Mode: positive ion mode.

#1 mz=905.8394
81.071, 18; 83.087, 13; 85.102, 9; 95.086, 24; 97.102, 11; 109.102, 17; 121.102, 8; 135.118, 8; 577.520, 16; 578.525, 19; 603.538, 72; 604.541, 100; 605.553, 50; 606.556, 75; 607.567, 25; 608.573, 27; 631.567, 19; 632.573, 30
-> Composition C57H110NO6+; not identified further. What was isolated is the M+1 isotope of that ion. Elutes at 17.6 min. CE 25.

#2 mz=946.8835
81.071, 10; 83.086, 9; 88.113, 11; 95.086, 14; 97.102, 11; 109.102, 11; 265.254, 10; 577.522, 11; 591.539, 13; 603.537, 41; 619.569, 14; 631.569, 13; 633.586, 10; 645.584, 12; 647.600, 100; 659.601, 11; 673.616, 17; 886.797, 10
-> Composition C60H116NO6+; not identified further. Elutes at 17.7 min. CE 25.

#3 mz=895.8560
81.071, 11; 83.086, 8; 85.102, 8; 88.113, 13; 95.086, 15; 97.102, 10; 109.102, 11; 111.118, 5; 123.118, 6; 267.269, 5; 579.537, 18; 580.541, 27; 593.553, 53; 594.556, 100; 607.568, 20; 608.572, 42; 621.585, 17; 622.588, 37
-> Composition C56H112NO6+; not identified further. What was isolated is the M+1 isotope of that ion. Elutes at 17.6 min. CE 25.

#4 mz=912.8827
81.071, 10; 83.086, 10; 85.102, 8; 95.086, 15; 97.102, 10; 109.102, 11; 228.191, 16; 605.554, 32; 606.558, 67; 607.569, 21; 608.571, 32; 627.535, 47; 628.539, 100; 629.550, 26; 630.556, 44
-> Low-mass fragments fit 109.102 C8H13+, 97.102 C7H13+, 95.086 C7H11+, 85.102 C6H13+, 83.086 C6H11+, 81.071 C6H9+. Formula: undetermined. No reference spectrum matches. The spectrum may be mixed. Elutes at 17.6 min. CE 25.

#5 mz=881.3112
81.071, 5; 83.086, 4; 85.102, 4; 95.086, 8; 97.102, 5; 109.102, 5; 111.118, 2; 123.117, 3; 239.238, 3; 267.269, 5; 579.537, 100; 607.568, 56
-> Low-mass fragments fit 109.102 C8H13+, 95.086 C7H11+. Formula: undetermined. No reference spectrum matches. The spectrum may be mixed. Elutes at 17.6 min. CE 25.

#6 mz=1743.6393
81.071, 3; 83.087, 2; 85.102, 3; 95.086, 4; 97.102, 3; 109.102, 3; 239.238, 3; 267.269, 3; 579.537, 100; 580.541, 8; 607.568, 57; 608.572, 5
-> Composition C110H216NO12+; not identified further. This ion alone may not settle the call. Some main peaks are unassigned, so the spectrum may be mixed. Elutes at 17.6 min. CE 25.

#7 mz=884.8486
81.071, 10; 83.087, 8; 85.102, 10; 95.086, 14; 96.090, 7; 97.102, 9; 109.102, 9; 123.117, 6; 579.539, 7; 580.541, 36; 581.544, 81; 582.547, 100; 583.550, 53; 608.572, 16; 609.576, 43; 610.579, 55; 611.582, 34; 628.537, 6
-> Low-mass fragments fit 123.117 C9H15+, 109.102 C8H13+, 97.102 C7H13+, 95.086 C7H11+, 85.102 C6H13+, 83.087 C6H11+, 81.071 C6H9+. Formula: undetermined. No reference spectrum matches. Elutes at 17.7 min. CE 25.

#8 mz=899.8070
81.071, 1 [C6H9+]; 83.087, 1 [C6H11+]; 85.102, 1 [C6H13+]; 95.087, 1 [C7H11+]; 97.102, 1 [C7H13+]; 99.976, 4; 99.984, 1; 109.102, 1 [C8H13+]; 224.941, 1; 579.539, 1; 593.553, 7; 601.520, 1 [C37H70NaO4+]; 607.568, 3 [C37H76NaO4+]; 615.535, 9 [C38H72NaO4+]; 621.584, 1 [C38H78NaO4+]; 629.551, 4; 643.567, 1 [C40H76NaO4+]; 899.807, 100 [C56H108NaO6+ precursor]
-> Ion C56H108NaO6+, likely [M+Na]+ of C56H108O6; structure open. Class: Glycerolipids. Estimated probability 0.89. Elutes at 17.7 min. CE 25.

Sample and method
Organism: Mus musculus
Acquired on: Thermo Q Exactive Plus Orbitrap
Study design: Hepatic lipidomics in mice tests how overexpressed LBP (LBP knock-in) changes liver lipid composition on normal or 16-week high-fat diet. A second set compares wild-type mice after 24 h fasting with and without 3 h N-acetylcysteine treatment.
Run details: material: liver; treatment: high-fat diet; time: 16 weeks; method: positive mode, reversed phase C18; genotype: wild type
Title: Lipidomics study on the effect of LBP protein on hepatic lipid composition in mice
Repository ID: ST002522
